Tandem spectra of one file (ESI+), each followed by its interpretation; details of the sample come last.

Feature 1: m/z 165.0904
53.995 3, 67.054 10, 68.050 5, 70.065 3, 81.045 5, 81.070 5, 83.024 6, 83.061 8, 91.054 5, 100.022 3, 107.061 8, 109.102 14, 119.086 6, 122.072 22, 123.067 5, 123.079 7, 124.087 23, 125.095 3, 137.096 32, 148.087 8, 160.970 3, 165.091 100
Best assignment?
Ion formula C10H13O2+; adduct and structure open. A better scan would help confirm this. Retention time: 8.7 min.
Peak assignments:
67.054 C5H7+ (loss of C5H6O2)
81.070 C6H9+ (loss of C4H4O2)
91.054 C7H7+ (loss of C3H6O2)
109.102 C8H13+ (loss of C2O2)
119.086 C9H11+ (loss of CH2O2)
123.079 C8H11O+ (loss of C2H2O)
137.096 C9H13O+ (loss of CO)
165.091 C10H13O2+ precursor

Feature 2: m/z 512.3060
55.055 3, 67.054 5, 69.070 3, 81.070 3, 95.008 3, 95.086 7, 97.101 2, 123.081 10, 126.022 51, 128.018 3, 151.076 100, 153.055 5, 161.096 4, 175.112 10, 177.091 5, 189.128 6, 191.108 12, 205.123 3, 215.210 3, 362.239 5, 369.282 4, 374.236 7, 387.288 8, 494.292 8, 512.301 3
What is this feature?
C27H46NO6S+; most likely C27H45NO6S as [M+H]+. No structure assigned. Retention time: 8.8 min.
Ranked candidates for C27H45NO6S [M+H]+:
Cc1c(O)cc2c(c1C)OC(C)(CCCC(C)CCCC(C)CCC(=O)NCCS(=O)(=O)O)CC2 (in silico) 17%
something else 83%
Peak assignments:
67.054 C5H7+
95.086 C7H11+
123.081 C8H11O+
126.022 C2H8NO3S+
151.076 C9H11O2+
153.055 C8H9O3+
161.096 C11H13O+
175.112 C12H15O+
177.091 C11H13O2+
189.128 C13H17O+
362.239 C18H36NO4S+ (loss of C9H10O2)
387.288 C25H39O3+ (loss of C2H7NO3S)
494.292 C27H44NO5S+ (loss of H2O)
512.301 C27H46NO6S+ precursor

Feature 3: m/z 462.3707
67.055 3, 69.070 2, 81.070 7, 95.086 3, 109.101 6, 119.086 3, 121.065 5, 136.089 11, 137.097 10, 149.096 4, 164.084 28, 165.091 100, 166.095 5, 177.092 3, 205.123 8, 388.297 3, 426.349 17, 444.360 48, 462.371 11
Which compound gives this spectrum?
Losses from the precursor: H2O to 444.360, 2 H2O to 426.349. Tentative formulas, best first: C27H48N3O3+, score 0.82; C25H53NO4P+, score 0.15. If right, neutral C27H47N3O3, [M+H]+. Assuming C27H48N3O3+: fragment formulas: 444.360 C27H46N3O2+, 426.349 C27H44N3O+, 205.123 C13H17O2+, 165.091 C10H13O2+, 137.097 C9H13O+, 121.065 C8H9O+, 109.101 C8H13+, 81.070 C6H9+. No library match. Retention time: 8.8 min.

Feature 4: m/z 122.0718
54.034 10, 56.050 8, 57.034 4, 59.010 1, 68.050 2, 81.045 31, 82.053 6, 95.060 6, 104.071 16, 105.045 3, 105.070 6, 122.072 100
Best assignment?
Losses from the precursor: HCN to 95.060. By mass alone: 57.034 C3H5O+, 54.034 C3H4N+. Formula: undetermined. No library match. Retention time: 8.8 min.

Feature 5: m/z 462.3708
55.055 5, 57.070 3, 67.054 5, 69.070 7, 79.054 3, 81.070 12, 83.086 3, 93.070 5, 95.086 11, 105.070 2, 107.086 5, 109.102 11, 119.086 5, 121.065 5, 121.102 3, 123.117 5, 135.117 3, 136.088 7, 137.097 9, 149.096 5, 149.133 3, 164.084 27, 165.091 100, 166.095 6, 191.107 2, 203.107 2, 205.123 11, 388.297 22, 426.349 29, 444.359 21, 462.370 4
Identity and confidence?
Losses from the precursor: H2O to 444.359, 2 H2O to 426.349. Tentative formulas, best first: C27H48N3O3+, score 0.72; C25H53NO4P+, score 0.22. If right, neutral C27H47N3O3, [M+H]+. Assuming C27H48N3O3+: fragment formulas: 444.359 C27H46N3O2+, 426.349 C27H44N3O+, 388.297 C23H38N3O2+, 205.123 C13H17O2+, 165.091 C10H13O2+, 149.096 C10H13O+, 137.097 C9H13O+, 123.117 C9H15+, 121.065 C8H9O+, 119.086 C9H11+, 109.102 C8H13+, 107.086 C8H11+, 95.086 C7H11+, 93.070 C7H9+, 81.070 C6H9+, 69.070 C5H9+, 67.054 C5H7+, 55.055 C4H7+. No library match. Retention time: 8.8 min.

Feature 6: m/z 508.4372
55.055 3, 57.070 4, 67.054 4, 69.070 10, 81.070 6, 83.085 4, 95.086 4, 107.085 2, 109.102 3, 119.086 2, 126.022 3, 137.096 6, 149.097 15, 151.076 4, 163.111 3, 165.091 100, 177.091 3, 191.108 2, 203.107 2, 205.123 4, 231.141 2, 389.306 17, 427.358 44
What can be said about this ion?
C31H58NO4+; most likely C31H54O4 as [M+NH4]+. No structure assigned. Retention time: 8.8 min.
Peak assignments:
69.070 C5H9+
81.070 C6H9+
83.085 C6H11+
95.086 C7H11+
137.096 C9H13O+
149.097 C10H13O+
165.091 C10H13O2+
427.358 C29H47O2+ (loss of C2H11NO2)

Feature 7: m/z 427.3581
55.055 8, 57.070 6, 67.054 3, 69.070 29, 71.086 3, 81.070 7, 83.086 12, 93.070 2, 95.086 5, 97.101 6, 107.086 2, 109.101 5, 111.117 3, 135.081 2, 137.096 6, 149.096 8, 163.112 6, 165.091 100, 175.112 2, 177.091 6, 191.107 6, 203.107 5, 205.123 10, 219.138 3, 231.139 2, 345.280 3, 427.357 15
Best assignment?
C29H47O2+; most likely C29H46O2 as [M+H]+. No structure assigned. Likely class: Prenol lipids. Retention time: 8.9 min.
Ranked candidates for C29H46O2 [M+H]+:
CC(C)=CCCC(C)=CCCC(C)CCCC1(C)CCc2c(C)c(O)c(C)c(C)c2O1 49%
something else 51%
Peak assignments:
55.055 C4H7+
57.070 C4H9+
69.070 C5H9+
81.070 C6H9+
83.086 C6H11+
95.086 C7H11+
97.101 C7H13+
109.101 C8H13+
137.096 C9H13O+
149.096 C10H13O+
163.112 C11H15O+
165.091 C10H13O2+
177.091 C11H13O2+
191.107 C12H15O2+
203.107 C13H15O2+
205.123 C13H17O2+
427.357 C29H47O2+ precursor

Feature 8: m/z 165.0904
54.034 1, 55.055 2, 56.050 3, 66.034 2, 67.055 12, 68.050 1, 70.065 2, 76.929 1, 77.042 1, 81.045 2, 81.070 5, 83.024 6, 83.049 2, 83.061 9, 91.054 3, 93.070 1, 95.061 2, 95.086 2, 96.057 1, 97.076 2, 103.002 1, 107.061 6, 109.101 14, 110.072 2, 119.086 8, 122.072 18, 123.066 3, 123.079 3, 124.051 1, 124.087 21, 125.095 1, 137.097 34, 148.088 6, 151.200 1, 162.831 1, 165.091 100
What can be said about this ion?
Tentatively Duroquinone, CC1=C(C)C(=O)C(C)=C(C)C1=O (C10H12O2, [M+H]+). A better scan would help confirm this. Retention time: 8.9 min.
Ranked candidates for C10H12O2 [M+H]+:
Duroquinone, CC1=C(C)C(=O)C(C)=C(C)C1=O 53%
something else 47%
Peak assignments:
55.055 C4H7+ (loss of C6H6O2)
67.055 C5H7+ (loss of C5H6O2)
81.070 C6H9+ (loss of C4H4O2)
83.049 C5H7O+ (loss of C5H6O)
91.054 C7H7+ (loss of C3H6O2)
95.086 C7H11+ (loss of C3H2O2)
109.101 C8H13+ (loss of C2O2)
119.086 C9H11+ (loss of CH2O2)
123.079 C8H11O+ (loss of C2H2O)
137.097 C9H13O+ (loss of CO)
165.091 C10H13O2+ precursor

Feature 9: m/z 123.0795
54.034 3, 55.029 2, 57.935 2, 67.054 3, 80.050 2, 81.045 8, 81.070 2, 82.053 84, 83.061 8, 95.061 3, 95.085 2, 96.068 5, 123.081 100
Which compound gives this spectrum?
Tentative composition C8H11O+. A better scan would help confirm this. Retention time: 8.9 min.

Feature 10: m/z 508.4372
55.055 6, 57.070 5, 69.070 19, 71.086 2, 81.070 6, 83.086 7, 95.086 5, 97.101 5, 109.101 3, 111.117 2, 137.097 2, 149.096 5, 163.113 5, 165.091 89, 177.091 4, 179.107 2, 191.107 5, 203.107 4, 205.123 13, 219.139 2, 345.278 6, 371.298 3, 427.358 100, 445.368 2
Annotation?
C31H58NO4+; most likely C31H54O4 as [M+NH4]+. No structure assigned. Likely class: Prenol lipids. Retention time: 8.9 min.
Peak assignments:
55.055 C4H7+
57.070 C4H9+
69.070 C5H9+
81.070 C6H9+
83.086 C6H11+
95.086 C7H11+
97.101 C7H13+
149.096 C10H13O+
163.113 C11H15O+
165.091 C10H13O2+
177.091 C11H13O2+
191.107 C12H15O2+
203.107 C13H15O2+
205.123 C13H17O2+
427.358 C29H47O2+ (loss of C2H11NO2)

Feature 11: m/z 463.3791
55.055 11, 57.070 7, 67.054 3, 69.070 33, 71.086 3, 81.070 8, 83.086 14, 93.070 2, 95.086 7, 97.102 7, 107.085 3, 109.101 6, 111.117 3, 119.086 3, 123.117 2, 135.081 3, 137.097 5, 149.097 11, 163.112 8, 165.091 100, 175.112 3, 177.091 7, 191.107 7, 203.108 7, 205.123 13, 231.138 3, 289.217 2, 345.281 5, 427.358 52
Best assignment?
[M+H]+ of C29H50O4; a weak lead is Cc1c(C)c2c(c(C)c1O)CCC(C)(CCCC(C)CCCC(C)(O)CCCC(C)(C)O)O2 or something close to it. Likely class: Prenol lipids. Retention time: 8.9 min.
Ranked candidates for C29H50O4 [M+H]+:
Cc1c(C)c2c(c(C)c1O)CCC(C)(CCCC(C)CCCC(C)(O)CCCC(C)(C)O)O2 15%
Cc1c(C)c2c(c(C)c1O)CCC(C)(CCCC(C)CC(O)CC(C)CCCC(C)(C)O)O2 5%
something else 80%
Peak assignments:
55.055 C4H7+
57.070 C4H9+
69.070 C5H9+
81.070 C6H9+
83.086 C6H11+
95.086 C7H11+
97.102 C7H13+
109.101 C8H13+
137.097 C9H13O+
149.097 C10H13O+
163.112 C11H15O+
165.091 C10H13O2+
177.091 C11H13O2+
191.107 C12H15O2+
203.108 C13H15O2+
205.123 C13H17O2+
345.281 C23H37O2+ (loss of C6H14O2)
427.358 C29H47O2+ (loss of 2 H2O)

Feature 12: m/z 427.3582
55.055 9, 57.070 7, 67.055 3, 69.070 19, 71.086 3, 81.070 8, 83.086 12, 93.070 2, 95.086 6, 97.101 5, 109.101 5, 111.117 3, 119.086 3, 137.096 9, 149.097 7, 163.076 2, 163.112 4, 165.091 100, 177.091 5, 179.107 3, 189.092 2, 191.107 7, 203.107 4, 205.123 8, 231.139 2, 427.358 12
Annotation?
C29H47O2+; most likely C29H46O2 as [M+H]+. No structure assigned. Likely class: Prenol lipids. Retention time: 8.9 min.
Ranked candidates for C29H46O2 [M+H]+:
CC(C)=CCCC(C)=CCCC(C)CCCC1(C)CCc2c(C)c(O)c(C)c(C)c2O1 49%
something else 51%
Peak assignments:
55.055 C4H7+
57.070 C4H9+
69.070 C5H9+
81.070 C6H9+
83.086 C6H11+
95.086 C7H11+
97.101 C7H13+
109.101 C8H13+
137.096 C9H13O+
149.097 C10H13O+
163.112 C11H15O+
165.091 C10H13O2+
177.091 C11H13O2+
191.107 C12H15O2+
205.123 C13H17O2+
427.358 C29H47O2+ precursor

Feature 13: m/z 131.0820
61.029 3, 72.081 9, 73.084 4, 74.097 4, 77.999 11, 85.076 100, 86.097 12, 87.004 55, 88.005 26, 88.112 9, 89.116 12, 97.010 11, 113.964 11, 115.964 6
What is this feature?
C5H11N2O2+; most likely C5H10N2O2 as [M+H]+. No structure assigned. Retention time: 8.9 min.

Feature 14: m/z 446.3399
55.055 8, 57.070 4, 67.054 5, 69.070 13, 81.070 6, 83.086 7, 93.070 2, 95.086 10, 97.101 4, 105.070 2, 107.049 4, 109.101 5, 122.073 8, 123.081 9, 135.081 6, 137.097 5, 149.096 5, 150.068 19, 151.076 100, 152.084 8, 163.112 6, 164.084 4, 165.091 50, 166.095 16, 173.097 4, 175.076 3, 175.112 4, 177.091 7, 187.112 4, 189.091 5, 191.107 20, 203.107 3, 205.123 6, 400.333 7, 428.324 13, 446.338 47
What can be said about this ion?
Tentative formulas, best first: C26H44N3O3+, score 0.51. If right, neutral C26H43N3O3, [M+H]+. Assuming C26H44N3O3+: fragment formulas: 428.324 C26H42N3O2+, 400.333 C25H42N3O+, 205.123 C13H17O2+, 191.107 C12H15O2+, 189.091 C12H13O2+, 187.112 C13H15O+, 177.091 C11H13O2+, 173.097 C12H13O+, 165.091 C10H13O2+, 163.112 C11H15O+, 151.076 C9H11O2+, 149.096 C10H13O+, 137.097 C9H13O+, 135.081 C9H11O+, 123.081 C8H11O+, 109.101 C8H13+, 97.101 C7H13+, 95.086 C7H11+, 83.086 C6H11+, 81.070 C6H9+, 69.070 C5H9+, 67.054 C5H7+, 57.070 C4H9+, 55.055 C4H7+. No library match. Retention time: 8.9 min.

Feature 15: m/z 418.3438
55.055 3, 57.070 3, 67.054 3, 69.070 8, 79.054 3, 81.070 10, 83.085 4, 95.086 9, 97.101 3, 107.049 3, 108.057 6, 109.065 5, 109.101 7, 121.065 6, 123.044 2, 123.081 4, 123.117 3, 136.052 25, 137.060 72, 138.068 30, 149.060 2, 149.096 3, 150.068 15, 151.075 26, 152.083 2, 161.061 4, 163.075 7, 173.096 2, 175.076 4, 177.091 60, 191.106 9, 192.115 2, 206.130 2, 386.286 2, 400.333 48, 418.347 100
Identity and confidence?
Tentative composition C27H45O3+. The selected precursor is its M+1 isotope peak. Retention time: 9.0 min.

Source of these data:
Source: Mus musculus
Mass spectrometer: Q Exactive
Dataset: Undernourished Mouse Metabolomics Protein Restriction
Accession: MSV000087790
